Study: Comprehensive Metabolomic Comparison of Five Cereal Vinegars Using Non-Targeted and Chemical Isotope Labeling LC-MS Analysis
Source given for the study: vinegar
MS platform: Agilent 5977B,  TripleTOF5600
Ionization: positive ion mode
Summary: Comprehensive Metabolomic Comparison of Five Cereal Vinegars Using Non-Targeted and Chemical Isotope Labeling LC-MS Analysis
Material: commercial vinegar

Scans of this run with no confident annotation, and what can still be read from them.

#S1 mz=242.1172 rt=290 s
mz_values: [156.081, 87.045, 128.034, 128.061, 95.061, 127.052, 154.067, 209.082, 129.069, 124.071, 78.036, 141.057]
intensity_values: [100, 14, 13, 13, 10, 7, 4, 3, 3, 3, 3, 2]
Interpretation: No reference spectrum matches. Candidate ion formulas, none certain: C15H16NO2+ (score 0.77, explains 34%). Low-mass fragments fit 156.081 C11H10N+.

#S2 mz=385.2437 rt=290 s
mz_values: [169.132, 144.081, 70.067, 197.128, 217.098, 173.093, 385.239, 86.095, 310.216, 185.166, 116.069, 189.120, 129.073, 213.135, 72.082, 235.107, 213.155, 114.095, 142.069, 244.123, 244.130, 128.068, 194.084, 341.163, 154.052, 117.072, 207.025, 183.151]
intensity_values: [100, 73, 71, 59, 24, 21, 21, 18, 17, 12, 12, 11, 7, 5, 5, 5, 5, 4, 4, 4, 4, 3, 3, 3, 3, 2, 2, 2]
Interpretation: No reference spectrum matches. No confident formula. Low-mass fragments fit 144.081 C10H10N+, 72.082 C4H10N+.

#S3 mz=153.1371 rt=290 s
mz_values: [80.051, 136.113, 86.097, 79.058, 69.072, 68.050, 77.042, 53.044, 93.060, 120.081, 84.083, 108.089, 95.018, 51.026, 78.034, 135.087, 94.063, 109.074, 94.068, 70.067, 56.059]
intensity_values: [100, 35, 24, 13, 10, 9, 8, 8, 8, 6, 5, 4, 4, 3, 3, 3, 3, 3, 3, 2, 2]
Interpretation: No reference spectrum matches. No confident formula. Low-mass fragments fit 86.097 C5H12N+. Often a marker: 86.097 (leucine or isoleucine immonium); isomers are possible.

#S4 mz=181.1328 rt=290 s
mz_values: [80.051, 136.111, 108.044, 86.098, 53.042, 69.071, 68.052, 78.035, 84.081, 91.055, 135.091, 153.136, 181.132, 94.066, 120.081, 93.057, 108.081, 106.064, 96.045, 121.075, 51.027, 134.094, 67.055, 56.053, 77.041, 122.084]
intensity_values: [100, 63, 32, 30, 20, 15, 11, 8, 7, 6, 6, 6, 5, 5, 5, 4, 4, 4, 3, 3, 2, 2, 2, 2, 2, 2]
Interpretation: Likely formula C10H16N2O ([M+H]+, ion C10H17N2O+).

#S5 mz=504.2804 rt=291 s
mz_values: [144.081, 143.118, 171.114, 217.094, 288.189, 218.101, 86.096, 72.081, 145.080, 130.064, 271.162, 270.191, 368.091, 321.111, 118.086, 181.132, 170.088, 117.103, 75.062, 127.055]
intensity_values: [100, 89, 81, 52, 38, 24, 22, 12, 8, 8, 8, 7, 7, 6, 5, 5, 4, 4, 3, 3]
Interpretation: Ion formula probably C24H42NO10+. The call may need more than this one scan.
Assigned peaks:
218.101 C9H16NO5+

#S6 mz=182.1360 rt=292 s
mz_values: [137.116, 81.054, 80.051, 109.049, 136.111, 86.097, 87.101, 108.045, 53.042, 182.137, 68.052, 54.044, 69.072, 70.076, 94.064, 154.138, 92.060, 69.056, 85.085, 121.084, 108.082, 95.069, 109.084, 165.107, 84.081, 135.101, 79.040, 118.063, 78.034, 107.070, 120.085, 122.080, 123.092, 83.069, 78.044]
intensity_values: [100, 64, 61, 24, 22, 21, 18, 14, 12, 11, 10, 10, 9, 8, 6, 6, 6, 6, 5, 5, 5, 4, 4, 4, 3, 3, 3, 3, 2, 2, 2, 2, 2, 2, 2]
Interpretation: Ion formula C10H17N2O+; adduct and structure open. The selected precursor is its M+1 isotope peak.

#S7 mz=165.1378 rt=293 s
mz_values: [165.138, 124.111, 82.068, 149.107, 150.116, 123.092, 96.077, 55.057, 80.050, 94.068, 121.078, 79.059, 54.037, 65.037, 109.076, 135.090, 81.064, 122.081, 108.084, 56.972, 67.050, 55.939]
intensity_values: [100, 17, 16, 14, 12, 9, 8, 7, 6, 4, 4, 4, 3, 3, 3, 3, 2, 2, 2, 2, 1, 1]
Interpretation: Ion formula probably C10H17N2+. The call may need more than this one scan.
Assigned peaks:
80.050 C5H6N+ (loss of C5H11N)
109.076 C6H9N2+ (loss of C4H8)
123.092 C7H11N2+ (loss of C3H6)
124.111 C8H14N+ (loss of C2H3N)
149.107 C9H13N2+ (loss of CH4)
150.116 C9H14N2+•
165.138 C10H17N2+ precursor

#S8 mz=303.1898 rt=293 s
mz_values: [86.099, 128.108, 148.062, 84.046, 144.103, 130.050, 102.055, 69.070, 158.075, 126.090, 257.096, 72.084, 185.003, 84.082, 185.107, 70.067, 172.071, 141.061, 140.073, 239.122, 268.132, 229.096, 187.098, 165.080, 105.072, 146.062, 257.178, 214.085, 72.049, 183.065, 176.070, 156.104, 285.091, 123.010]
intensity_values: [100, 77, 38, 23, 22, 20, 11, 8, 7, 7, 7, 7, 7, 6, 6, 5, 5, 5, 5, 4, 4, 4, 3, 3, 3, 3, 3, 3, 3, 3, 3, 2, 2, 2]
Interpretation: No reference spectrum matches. No confident formula. Low-mass fragments fit 130.050 C5H8NO3+, 102.055 C4H8NO2+, 84.082 C5H10N+, 84.046 C4H6NO+, 69.070 C5H9+. Often a marker: 84.046 (glutamate or glutamine fragment); isomers are possible.

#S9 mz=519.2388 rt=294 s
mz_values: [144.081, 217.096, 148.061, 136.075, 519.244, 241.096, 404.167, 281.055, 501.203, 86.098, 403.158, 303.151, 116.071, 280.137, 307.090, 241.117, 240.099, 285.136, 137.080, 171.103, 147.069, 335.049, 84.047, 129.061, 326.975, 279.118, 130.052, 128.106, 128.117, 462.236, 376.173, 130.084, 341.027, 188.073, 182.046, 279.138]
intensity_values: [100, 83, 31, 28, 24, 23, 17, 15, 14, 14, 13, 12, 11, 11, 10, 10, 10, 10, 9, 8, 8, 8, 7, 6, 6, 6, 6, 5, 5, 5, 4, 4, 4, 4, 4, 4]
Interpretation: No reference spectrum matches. No confident formula. Low-mass fragments fit 144.081 C10H10N+, 116.071 C5H10NO2+.

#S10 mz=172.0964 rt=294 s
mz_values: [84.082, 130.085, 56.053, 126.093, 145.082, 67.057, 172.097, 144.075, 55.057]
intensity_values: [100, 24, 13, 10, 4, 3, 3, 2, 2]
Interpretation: Ion formula probably C8H14NO3+. The call may need more than this one scan.

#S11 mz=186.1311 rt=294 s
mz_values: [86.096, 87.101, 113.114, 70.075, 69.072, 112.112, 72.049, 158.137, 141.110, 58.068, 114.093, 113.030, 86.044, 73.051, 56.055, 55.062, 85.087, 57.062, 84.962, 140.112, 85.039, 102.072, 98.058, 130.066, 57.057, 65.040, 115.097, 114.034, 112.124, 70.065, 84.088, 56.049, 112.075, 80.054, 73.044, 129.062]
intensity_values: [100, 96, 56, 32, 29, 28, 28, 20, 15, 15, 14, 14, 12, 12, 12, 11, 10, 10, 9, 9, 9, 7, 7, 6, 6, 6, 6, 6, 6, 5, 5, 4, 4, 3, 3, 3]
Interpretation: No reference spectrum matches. No confident formula. Precursor loses CO to 158.137, CH3NO to 141.110. Low-mass fragments fit 112.112 C7H14N+, 86.096 C5H12N+, 70.065 C4H8N+. Often a marker: 86.096 (leucine or isoleucine immonium); isomers are possible.

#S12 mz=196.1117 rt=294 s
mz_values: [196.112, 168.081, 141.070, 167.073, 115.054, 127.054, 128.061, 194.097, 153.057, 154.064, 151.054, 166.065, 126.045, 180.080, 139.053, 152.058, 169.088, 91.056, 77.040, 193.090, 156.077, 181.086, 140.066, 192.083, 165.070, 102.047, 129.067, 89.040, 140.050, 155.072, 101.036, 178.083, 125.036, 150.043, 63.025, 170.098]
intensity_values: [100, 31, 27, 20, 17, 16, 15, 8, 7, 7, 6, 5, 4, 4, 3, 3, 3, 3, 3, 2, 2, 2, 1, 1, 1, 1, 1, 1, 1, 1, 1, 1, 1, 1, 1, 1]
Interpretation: Likely formula C14H13N ([M+H]+, ion C14H14N+).
Assigned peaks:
77.040 C6H5+ (loss of C8H9N)
115.054 C9H7+ (loss of C5H7N)
127.054 C10H7+ (loss of C4H7N)
141.070 C11H9+ (loss of C3H5N)
151.054 C12H7+ (loss of C2H7N)
153.057 C11H7N+•
165.070 C13H9+ (loss of CH5N)
166.065 C12H8N+ (loss of C2H6)
167.073 C12H9N+•
168.081 C12H10N+ (loss of C2H4)
180.080 C13H10N+ (loss of CH4)
196.112 C14H14N+ precursor

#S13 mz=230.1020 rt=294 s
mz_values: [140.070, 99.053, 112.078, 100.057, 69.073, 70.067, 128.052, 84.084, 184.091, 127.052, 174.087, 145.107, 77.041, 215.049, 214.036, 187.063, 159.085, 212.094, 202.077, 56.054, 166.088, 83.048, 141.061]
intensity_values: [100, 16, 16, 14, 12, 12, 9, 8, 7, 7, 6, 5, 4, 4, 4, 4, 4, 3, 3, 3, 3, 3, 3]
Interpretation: Ion formula probably C10H16NO5+. The call may need more than this one scan.
Assigned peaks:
140.070 C7H10NO2+ (loss of C3H6O3)
Chance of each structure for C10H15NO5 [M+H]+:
CC1OC(=O)C2(CO)N(C)C(=O)C(C)C12O 7%
Cc1ncc(CO)c(C(O)C(O)CO)c1O 6%
none of these 87%

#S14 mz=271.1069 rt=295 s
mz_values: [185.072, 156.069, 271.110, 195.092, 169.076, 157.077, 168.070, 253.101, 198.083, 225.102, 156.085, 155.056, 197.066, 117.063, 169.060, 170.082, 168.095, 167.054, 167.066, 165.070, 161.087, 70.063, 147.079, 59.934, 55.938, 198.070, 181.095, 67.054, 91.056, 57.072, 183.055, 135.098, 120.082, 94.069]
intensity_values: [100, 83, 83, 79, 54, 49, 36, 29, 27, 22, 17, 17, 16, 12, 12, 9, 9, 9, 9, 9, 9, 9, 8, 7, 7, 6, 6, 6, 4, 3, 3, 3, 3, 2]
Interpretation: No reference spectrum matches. Candidate ion formulas, none certain: C15H15N2O3+ (score 0.96, explains 59%). Top candidate: [M+H]+ of C15H14N2O3. Under C15H15N2O3+: assigned ions: 225.102 C14H13N2O+, 195.092 C13H11N2+, 185.072 C11H9N2O+, 169.076 C11H9N2+, 165.070 C13H9+, 157.077 C10H9N2+, 67.054 C5H7+. Precursor loses CH2O2 to 225.102.

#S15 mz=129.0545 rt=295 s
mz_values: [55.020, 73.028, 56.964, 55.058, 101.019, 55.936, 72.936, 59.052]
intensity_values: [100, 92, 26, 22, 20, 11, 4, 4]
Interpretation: Ion formula probably C6H9O3+. Much of the strong signal is not assigned to this ion.

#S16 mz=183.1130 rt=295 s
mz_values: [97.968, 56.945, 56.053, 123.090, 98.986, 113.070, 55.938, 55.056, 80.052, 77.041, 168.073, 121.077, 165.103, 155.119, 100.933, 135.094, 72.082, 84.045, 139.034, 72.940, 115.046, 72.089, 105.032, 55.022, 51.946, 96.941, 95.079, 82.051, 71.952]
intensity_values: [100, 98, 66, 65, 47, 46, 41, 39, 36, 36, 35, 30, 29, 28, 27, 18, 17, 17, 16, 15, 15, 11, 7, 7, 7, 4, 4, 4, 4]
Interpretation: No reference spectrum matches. No confident formula. Precursor loses H2O to 165.103, CO to 155.119. Low-mass fragments fit 155.119 C8H15N2O+, 84.045 C4H6NO+, 72.082 C4H10N+. Often a marker: 84.045 (glutamate or glutamine fragment); isomers are possible.
